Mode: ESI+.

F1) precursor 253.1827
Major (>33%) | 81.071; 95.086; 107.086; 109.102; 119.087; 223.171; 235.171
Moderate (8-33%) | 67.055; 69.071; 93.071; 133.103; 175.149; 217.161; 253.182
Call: C15H25O3+; most likely C15H24O3 as [M+H]+. No structure assigned. Confidence 0.87. RT = 245 s.
Fragment ions: 253.182 C15H25O3+ (precursor); 235.171 C15H23O2+ (H2O lost); 223.171 C14H23O2+ (CH2O lost); 217.161 C15H21O+ (2 H2O lost); 175.149 C13H19+ (C2H6O3 lost); 133.103 C10H13+; 119.087 C9H11+; 109.102 C8H13+; 107.086 C8H11+; 95.086 C7H11+; 93.071 C7H9+; 81.071 C6H9+; 69.071 C5H9+; 67.055 C5H7+

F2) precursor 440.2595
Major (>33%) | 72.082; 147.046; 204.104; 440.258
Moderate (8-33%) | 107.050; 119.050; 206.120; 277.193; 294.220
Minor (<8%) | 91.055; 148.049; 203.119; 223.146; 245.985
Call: Best ion formula, uncertain: C25H34N3O4+. This scan alone may not settle the call. Confidence 0.70. RT = 243 s.
Fragment ions: 440.258 C25H34N3O4+ (precursor); 204.104 C12H14NO2+; 203.119 C12H15N2O+; 147.046 C9H7O2+; 119.050 C8H7O+; 107.050 C7H7O+; 91.055 C7H7+; 72.082 C4H10N+

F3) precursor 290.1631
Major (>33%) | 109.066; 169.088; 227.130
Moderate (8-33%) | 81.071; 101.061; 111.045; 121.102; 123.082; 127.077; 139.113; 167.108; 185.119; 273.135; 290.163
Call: C13H24NO6+; most likely C13H20O6 as [M+NH4]+. No structure assigned. This scan alone may not settle the call. Confidence 0.86. RT = 246 s.
Fragment ions: 290.163 C13H24NO6+ (precursor); 273.135 C13H21O6+ (NH3 lost); 227.130 C12H19O4+ (CH5NO2 lost); 185.119 C10H17O3+; 169.088 C9H13O3+; 167.108 C10H15O2+; 139.113 C9H15O+; 127.077 C7H11O2+; 123.082 C8H11O+; 121.102 C9H13+; 111.045 C6H7O2+; 109.066 C7H9O+; 101.061 C5H9O2+; 81.071 C6H9+
Ranked candidates for C13H20O6 [M+NH4]+: 6,8-dioxotridecanedioic acid, O=C(O)CCCCC(=O)CC(=O)CCCCC(=O)O, p=4%; CCC1CC(=O)OC(C)CC(=O)OC(C)CC(=O)O1, p=3%; CC(C)(CC(=O)CC(=O)CC(C)(C)C(=O)O)C(=O)O (in silico), p=3%; none of these, p=90%

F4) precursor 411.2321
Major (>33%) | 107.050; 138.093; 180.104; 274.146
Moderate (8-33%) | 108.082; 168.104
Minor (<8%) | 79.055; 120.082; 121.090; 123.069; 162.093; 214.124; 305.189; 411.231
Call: C24H31N2O4+; most likely C24H30N2O4 as [M+H]+. No structure assigned. This scan alone may not settle the call. Confidence 0.81. RT = 261 s.
Fragment ions: 411.231 C24H31N2O4+ (precursor); 274.146 C16H20NO3+; 214.124 C14H16NO+; 180.104 C10H14NO2+; 168.104 C9H14NO2+; 138.093 C8H12NO+; 120.082 C8H10N+; 108.082 C7H10N+; 107.050 C7H7O+

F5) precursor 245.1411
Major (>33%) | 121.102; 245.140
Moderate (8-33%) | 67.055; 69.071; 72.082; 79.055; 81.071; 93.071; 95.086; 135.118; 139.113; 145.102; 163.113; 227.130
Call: Losses from the precursor: H2O to 227.130. Formula candidates: C13H17N4O+ (score 0.63, explains 100%). The first would be C13H16N4O as [M+H]+. If C13H17N4O+: fragment formulas: 227.130 C13H15N4+, 163.113 C11H15O+, 145.102 C11H13+, 139.113 C9H15O+, 135.118 C10H15+, 121.102 C9H13+, 95.086 C7H11+, 93.071 C7H9+, 81.071 C6H9+, 79.055 C6H7+, 72.082 C4H10N+, 69.071 C5H9+, 67.055 C5H7+. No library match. RT = 256 s

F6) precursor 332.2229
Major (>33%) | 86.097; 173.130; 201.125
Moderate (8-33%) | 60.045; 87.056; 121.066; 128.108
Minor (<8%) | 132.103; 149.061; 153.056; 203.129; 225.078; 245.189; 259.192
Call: C15H30N3O5+; most likely C15H29N3O5 as [M+H]+. No structure assigned. This scan alone may not settle the call. Confidence 0.78. RT = 251 s.
Fragment ions: 259.192 C14H27O4+ (CH3N3O lost); 201.125 C9H17N2O3+; 173.130 C8H17N2O2+; 153.056 C8H9O3+; 149.061 C9H9O2+; 132.103 C6H14NO2+; 128.108 C7H14NO+; 121.066 C8H9O+; 87.056 C3H7N2O+; 86.097 C5H12N+; 60.045 C2H6NO+
Ranked candidates for C15H29N3O5 [M+H]+: Ile-Ser-Ile, CCC(C)C(N)C(=O)NC(CO)C(=O)NC(C(=O)O)C(C)CC, p=8%; Leu-Ser-Leu, CC(C)CC(N)C(=O)NC(CO)C(=O)NC(CC(C)C)C(=O)O, p=4%; Ile-Ser-Leu, CCC(C)C(N)C(=O)NC(CO)C(=O)NC(CC(C)C)C(=O)O, p=3%; Leu-Ser-Ile, CCC(C)C(NC(=O)C(CO)NC(=O)C(N)CC(C)C)C(=O)O, p=3%; none of these, p=82%

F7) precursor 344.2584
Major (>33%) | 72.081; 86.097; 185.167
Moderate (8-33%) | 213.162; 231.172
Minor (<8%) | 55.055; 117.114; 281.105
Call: Best ion formula, uncertain: C17H34N3O4+. This scan alone may not settle the call. Confidence 0.64. RT = 257 s.
Fragment ions: 231.172 C11H23N2O3+; 185.167 C10H21N2O+; 86.097 C5H12N+; 72.081 C4H10N+; 55.055 C4H7+

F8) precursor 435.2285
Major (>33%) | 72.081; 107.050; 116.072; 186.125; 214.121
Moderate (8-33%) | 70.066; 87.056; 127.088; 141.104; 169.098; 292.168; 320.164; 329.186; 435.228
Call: C21H31N4O6+; most likely C21H30N4O6 as [M+H]+. No structure assigned. Class: Carboxylic acids and derivatives. This scan alone may not settle the call. Confidence 0.87. RT = 253 s.
Fragment ions: 435.228 C21H31N4O6+ (precursor); 169.098 C8H13N2O2+; 141.104 C7H13N2O+; 127.088 C6H11N2O+; 116.072 C5H10NO2+; 107.050 C7H7O+; 87.056 C3H7N2O+; 72.081 C4H10N+; 70.066 C4H8N+

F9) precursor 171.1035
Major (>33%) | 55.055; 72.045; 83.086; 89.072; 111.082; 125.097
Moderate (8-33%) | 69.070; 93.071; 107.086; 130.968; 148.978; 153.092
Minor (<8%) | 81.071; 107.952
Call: C9H15O3+; most likely C9H14O3 as [M+H]+. No structure assigned. This scan alone may not settle the call. Confidence 0.74. RT = 259 s.
Fragment ions: 153.092 C9H13O2+ (H2O lost); 125.097 C8H13O+ (CH2O2 lost); 111.082 C7H11O+ (C2H4O2 lost); 107.086 C8H11+ (CH2O2 + H2O lost); 93.071 C7H9+ (C2H6O3 lost); 83.086 C6H11+ (C3H4O3 lost); 81.071 C6H9+ (C3H6O3 lost); 69.070 C5H9+; 55.055 C4H7+

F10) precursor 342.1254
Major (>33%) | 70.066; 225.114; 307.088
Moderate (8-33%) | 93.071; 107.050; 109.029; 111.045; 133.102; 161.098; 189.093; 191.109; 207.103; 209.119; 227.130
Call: Best ion formula, uncertain: C12H24NO8S+. Confidence 0.59. RT = 251 s.
Fragment ions: 307.088 C12H19O7S+ (H2O + NH3 lost); 225.114 C9H21O4S+; 209.119 C9H21O3S+; 207.103 C9H19O3S+; 191.109 C9H19O2S+; 189.093 C9H17O2S+; 161.098 C11H13O+; 133.102 C10H13+; 111.045 C6H7O2+; 109.029 C6H5O2+; 107.050 C7H7O+; 93.071 C7H9+

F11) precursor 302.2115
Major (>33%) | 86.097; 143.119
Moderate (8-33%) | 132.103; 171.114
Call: Best ion formula, uncertain: C14H28N3O4+. This scan alone may not settle the call. Confidence 0.69. RT = 252 s.
Fragment ions: 171.114 C8H15N2O2+; 143.119 C7H15N2O+; 132.103 C6H14NO2+; 86.097 C5H12N+
Ranked candidates for C14H27N3O4 [M+H]+: CC(C)CC(N)C(=O)NCC(=O)NC(CC(C)C)C(=O)O, p=5%; Gly-Leu-Leu, CC(C)CC(NC(=O)C(CC(C)C)NC(=O)CN)C(=O)O, p=4%; Gly-Leu-Ile, CCC(C)C(NC(=O)C(CC(C)C)NC(=O)CN)C(=O)O, p=4%; none of these, p=87%

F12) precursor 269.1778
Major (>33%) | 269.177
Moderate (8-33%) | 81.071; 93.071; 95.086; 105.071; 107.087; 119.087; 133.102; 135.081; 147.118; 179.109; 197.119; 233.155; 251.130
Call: Best ion formula, uncertain: C15H25O4+. This scan alone may not settle the call. Confidence 0.87. RT = 254 s.
Fragment ions: 269.177 C15H25O4+ (precursor); 233.155 C15H21O2+ (2 H2O lost); 197.119 C11H17O3+ (C4H8O lost); 179.109 C11H15O2+ (C4H10O2 lost); 147.118 C11H15+; 135.081 C9H11O+; 133.102 C10H13+; 119.087 C9H11+; 107.087 C8H11+; 105.071 C8H9+; 95.086 C7H11+; 93.071 C7H9+; 81.071 C6H9+

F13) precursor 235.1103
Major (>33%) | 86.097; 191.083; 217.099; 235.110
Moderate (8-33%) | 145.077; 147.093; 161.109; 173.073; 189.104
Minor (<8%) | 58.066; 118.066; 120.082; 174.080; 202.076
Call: The ion is C12H15N2O3+. This scan alone may not settle the call. Confidence 0.96. RT = 261 s.
Fragment ions: 235.110 C12H15N2O3+ (precursor); 217.099 C12H13N2O2+ (H2O lost); 191.083 C10H11N2O2+ (C2H4O lost); 189.104 C11H13N2O+ (CH2O2 lost); 173.073 C10H9N2O+ (C2H6O2 lost); 161.109 C10H13N2+ (C2H2O3 lost); 147.093 C9H11N2+ (C3H4O3 lost); 145.077 C9H9N2+ (C3H6O3 lost); 120.082 C8H10N+; 118.066 C8H8N+

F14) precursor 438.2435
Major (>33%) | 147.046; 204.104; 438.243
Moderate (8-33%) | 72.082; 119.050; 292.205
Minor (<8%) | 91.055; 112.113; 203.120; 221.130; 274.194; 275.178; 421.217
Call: [M+H]+ of C25H31N3O4; best candidate, uncertain: Dicoumaroyl Spermidine, O=C(C=Cc1ccc(O)cc1)NCCCCNCCCNC(=O)C=Cc1ccc(O)cc1. Confidence 0.53. RT = 244 s.
Fragment ions: 438.243 C25H32N3O4+ (precursor); 274.194 C16H24N3O+; 204.104 C12H14NO2+; 203.120 C12H15N2O+; 147.046 C9H7O2+; 119.050 C8H7O+; 91.055 C7H7+; 72.082 C4H10N+
Ranked candidates for C25H31N3O4 [M+H]+: Dicoumaroyl Spermidine, O=C(C=Cc1ccc(O)cc1)NCCCCNCCCNC(=O)C=Cc1ccc(O)cc1, p=53%; O=C1CC(c2ccc(O)cc2)NCCCN(C(=O)C=Cc2ccc(O)cc2)CCCCN1, p=9%; O=C1CC(c2ccc(O)cc2)NCCCCN(C(=O)C=Cc2ccc(O)cc2)CCCN1 (in silico), p=3%; none of these, p=35%

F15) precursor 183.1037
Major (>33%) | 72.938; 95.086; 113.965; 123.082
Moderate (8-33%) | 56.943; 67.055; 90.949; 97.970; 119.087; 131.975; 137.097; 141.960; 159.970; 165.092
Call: Best ion formula, uncertain: C10H15O3+. This scan alone may not settle the call. Much of the strong signal is not assigned to this ion. RT = 245 s

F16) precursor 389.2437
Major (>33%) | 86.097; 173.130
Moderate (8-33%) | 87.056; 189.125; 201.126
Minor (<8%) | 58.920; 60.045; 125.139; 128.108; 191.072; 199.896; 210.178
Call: C17H33N4O6+; most likely C17H32N4O6 as [M+H]+. No structure assigned. Class: Polypeptides. Confidence 0.90. RT = 243 s.
Fragment ions: 191.072 C11H11O3+; 189.125 C8H17N2O3+; 173.130 C8H17N2O2+; 128.108 C7H14NO+; 87.056 C3H7N2O+; 86.097 C5H12N+; 60.045 C2H6NO+

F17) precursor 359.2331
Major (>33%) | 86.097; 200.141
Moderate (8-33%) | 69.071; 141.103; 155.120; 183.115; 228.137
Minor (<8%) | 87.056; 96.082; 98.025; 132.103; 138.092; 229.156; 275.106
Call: C16H31N4O5+; most likely C16H30N4O5 as [M+H]+. No structure assigned. This scan alone may not settle the call. Confidence 0.81. RT = 245 s.
Fragment ions: 229.156 C11H21N2O3+; 183.115 C9H15N2O2+; 155.120 C8H15N2O+; 141.103 C7H13N2O+; 138.092 C8H12NO+; 132.103 C6H14NO2+; 98.025 C4H4NO2+; 96.082 C6H10N+; 87.056 C3H7N2O+; 86.097 C5H12N+; 69.071 C5H9+
Ranked candidates for C16H30N4O5 [M+H]+: Leu-Asn-Ile, CCC(C)C(NC(=O)C(CC(N)=O)NC(=O)C(N)CC(C)C)C(=O)O, p=14%; Ile-Asn-Ile, CCC(C)C(N)C(=O)NC(CC(N)=O)C(=O)NC(C(=O)O)C(C)CC, p=9%; Ile-Asn-Leu, CCC(C)C(N)C(=O)NC(CC(N)=O)C(=O)NC(CC(C)C)C(=O)O, p=5%; Leu-Asn-Leu, CC(C)CC(N)C(=O)NC(CC(N)=O)C(=O)NC(CC(C)C)C(=O)O, p=5%; none of these, p=67%

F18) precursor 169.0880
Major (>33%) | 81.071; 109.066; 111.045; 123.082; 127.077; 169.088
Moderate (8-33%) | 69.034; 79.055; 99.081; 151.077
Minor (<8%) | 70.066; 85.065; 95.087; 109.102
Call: The ion is C9H13O3+. This scan alone may not settle the call. Confidence 0.94. RT = 246 s.
Fragment ions: 169.088 C9H13O3+ (precursor); 151.077 C9H11O2+ (H2O lost); 127.077 C7H11O2+ (C2H2O lost); 123.082 C8H11O+ (CH2O2 lost); 111.045 C6H7O2+ (C3H6O lost); 109.066 C7H9O+ (C2H4O2 lost); 99.081 C6H11O+ (C3H2O2 lost); 95.087 C7H11+ (C2H2O3 lost); 85.065 C5H9O+ (C4H4O2 lost); 81.071 C6H9+ (C3H4O3 lost); 79.055 C6H7+ (C3H6O3 lost); 69.034 C4H5O+

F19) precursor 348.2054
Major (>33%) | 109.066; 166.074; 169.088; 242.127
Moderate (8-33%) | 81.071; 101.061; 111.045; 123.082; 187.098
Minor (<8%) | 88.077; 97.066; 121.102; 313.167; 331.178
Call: C16H30NO7+; most likely C16H26O7 as [M+NH4]+. No structure assigned. Confidence 0.85. RT = 253 s.
Fragment ions: 331.178 C16H27O7+ (NH3 lost); 313.167 C16H25O6+ (H2O + NH3 lost); 187.098 C9H15O4+; 169.088 C9H13O3+; 123.082 C8H11O+; 121.102 C9H13+; 111.045 C6H7O2+; 109.066 C7H9O+; 101.061 C5H9O2+; 97.066 C6H9O+; 81.071 C6H9+

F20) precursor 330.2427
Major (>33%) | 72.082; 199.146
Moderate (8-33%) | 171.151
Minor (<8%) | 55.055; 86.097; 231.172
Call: C16H32N3O4+; most likely C16H31N3O4 as [M+H]+. No structure assigned. This scan alone may not settle the call. Confidence 0.77. RT = 242 s.
Fragment ions: 199.146 C10H19N2O2+; 171.151 C9H19N2O+; 86.097 C5H12N+; 72.082 C4H10N+; 55.055 C4H7+

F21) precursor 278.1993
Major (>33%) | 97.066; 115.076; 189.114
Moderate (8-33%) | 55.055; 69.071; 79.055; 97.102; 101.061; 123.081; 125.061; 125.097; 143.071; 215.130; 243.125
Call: C13H28NO5+; most likely C13H24O5 as [M+NH4]+. No structure assigned. Confidence 0.86. RT = 258 s.
Fragment ions: 215.130 C11H19O4+ (C2H9NO lost); 189.114 C9H17O4+ (C4H11NO lost); 143.071 C7H11O3+; 125.097 C8H13O+; 125.061 C7H9O2+; 123.081 C8H11O+; 115.076 C6H11O2+; 101.061 C5H9O2+; 97.102 C7H13+; 97.066 C6H9O+; 79.055 C6H7+; 69.071 C5H9+; 55.055 C4H7+
Ranked candidates for C13H24O5 [M+NH4]+: 9-(4-hydroxybutoxy)-9-oxononanoic acid, O=C(O)CCCCCCCC(=O)OCCCCO, p=15%; none of these, p=85%

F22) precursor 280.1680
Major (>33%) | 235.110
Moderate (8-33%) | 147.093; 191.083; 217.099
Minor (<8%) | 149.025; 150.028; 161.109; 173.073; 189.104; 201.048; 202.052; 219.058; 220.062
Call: Best ion formula, uncertain: C14H22N3O3+. This scan alone may not settle the call. Confidence 0.79. RT = 259 s.
Fragment ions: 235.110 C12H15N2O3+ (C2H7N lost); 217.099 C12H13N2O2+ (C2H9NO lost); 191.083 C10H11N2O2+ (C4H11NO lost); 189.104 C11H13N2O+ (C3H9NO2 lost); 150.028 C6H4N3O2+; 149.025 C8H5O3+; 147.093 C9H11N2+

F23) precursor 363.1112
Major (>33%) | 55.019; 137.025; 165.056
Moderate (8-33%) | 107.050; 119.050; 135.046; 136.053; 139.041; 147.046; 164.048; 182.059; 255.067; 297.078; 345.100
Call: Best ion formula, uncertain: C18H19O8+. This scan alone may not settle the call. Confidence 0.66. RT = 253 s.
Fragment ions: 345.100 C18H17O7+ (H2O lost); 297.078 C17H13O5+ (CH6O3 lost); 255.067 C15H11O4+; 165.056 C9H9O3+; 147.046 C9H7O2+; 139.041 C7H7O3+; 137.025 C7H5O3+; 135.046 C8H7O2+; 119.050 C8H7O+; 107.050 C7H7O+; 55.019 C3H3O+
Ranked candidates for C18H18O8 [M+H]+: COc1cc(C(=O)C(CO)Oc2ccc(C(=O)O)cc2OC)ccc1O (in silico), p=12%; none of these, p=88%

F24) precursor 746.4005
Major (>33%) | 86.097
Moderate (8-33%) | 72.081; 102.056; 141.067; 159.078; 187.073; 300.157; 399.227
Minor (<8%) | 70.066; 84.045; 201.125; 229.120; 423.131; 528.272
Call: C32H56N7O13+; most likely C32H55N7O13 as [M+H]+. No structure assigned. This scan alone may not settle the call. Confidence 0.77. RT = 254 s.
Fragment ions: 201.125 C9H17N2O3+; 159.078 C6H11N2O3+; 141.067 C6H9N2O2+; 102.056 C4H8NO2+; 86.097 C5H12N+; 84.045 C4H6NO+; 72.081 C4H10N+; 70.066 C4H8N+

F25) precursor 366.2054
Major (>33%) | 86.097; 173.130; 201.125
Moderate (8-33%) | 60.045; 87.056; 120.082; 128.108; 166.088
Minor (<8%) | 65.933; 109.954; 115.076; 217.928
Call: C18H28N3O5+; most likely C18H27N3O5 as [M+H]+. No structure assigned. This scan alone may not settle the call. Confidence 0.70. RT = 261 s.
Fragment ions: 201.125 C9H17N2O3+; 173.130 C8H17N2O2+; 166.088 C9H12NO2+; 128.108 C7H14NO+; 120.082 C8H10N+; 115.076 C6H11O2+; 87.056 C3H7N2O+; 86.097 C5H12N+; 60.045 C2H6NO+
Ranked candidates for C18H27N3O5 [M+H]+: Ser-Ile-Phe, CCC(C)C(NC(=O)C(N)CO)C(=O)NC(Cc1ccccc1)C(=O)O, p=5%; Ser-Leu-Phe, CC(C)CC(NC(=O)C(N)CO)C(=O)NC(Cc1ccccc1)C(=O)O, p=4%; Leu-Ser-Phe, CC(C)CC(N)C(=O)NC(CO)C(=O)NC(Cc1ccccc1)C(=O)O, p=3%; Ser-Phe-Ile, CCC(C)C(NC(=O)C(Cc1ccccc1)NC(=O)C(N)CO)C(=O)O, p=3%; none of these, p=85%

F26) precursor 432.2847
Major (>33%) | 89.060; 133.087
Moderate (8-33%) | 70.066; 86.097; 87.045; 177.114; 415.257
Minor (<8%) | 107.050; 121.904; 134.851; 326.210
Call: Losses from the precursor: NH3 to 415.257. Low-mass fragments fit 89.060 C4H9O2+, 87.045 C4H7O2+, 86.097 C5H12N+, 70.066 C4H8N+. Possible markers: 89.060 (polyethylene glycol unit), 86.097 (leucine or isoleucine immonium). No formula scored well. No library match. RT = 244 s

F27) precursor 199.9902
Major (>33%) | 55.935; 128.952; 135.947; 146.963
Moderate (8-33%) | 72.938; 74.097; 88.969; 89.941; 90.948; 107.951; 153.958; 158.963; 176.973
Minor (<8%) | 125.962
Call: Likely inorganic or metal-containing ion. Confidence 0.80. RT = 251 s

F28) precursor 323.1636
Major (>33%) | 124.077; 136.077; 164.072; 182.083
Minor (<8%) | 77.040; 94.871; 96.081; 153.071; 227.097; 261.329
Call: Best ion formula, uncertain: C16H23N2O5+. Confidence 0.51. RT = 257 s.
Fragment ions: 182.083 C9H12NO3+; 164.072 C9H10NO2+; 153.071 C12H9+; 136.077 C8H10NO+; 124.077 C7H10NO+; 96.081 C6H10N+; 77.040 C6H5+

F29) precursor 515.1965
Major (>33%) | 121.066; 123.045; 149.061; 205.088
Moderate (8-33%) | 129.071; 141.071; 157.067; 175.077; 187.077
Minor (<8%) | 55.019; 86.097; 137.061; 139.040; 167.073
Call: Best ion formula, uncertain: C27H31O10+. Confidence 0.82. RT = 260 s.
Fragment ions: 205.088 C12H13O3+; 187.077 C12H11O2+; 175.077 C11H11O2+; 157.067 C11H9O+; 149.061 C9H9O2+; 141.071 C11H9+; 139.040 C7H7O3+; 137.061 C8H9O2+; 129.071 C10H9+; 123.045 C7H7O2+; 121.066 C8H9O+; 55.019 C3H3O+

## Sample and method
Organism: Mus musculus
Acquired on: Q Exactive
Study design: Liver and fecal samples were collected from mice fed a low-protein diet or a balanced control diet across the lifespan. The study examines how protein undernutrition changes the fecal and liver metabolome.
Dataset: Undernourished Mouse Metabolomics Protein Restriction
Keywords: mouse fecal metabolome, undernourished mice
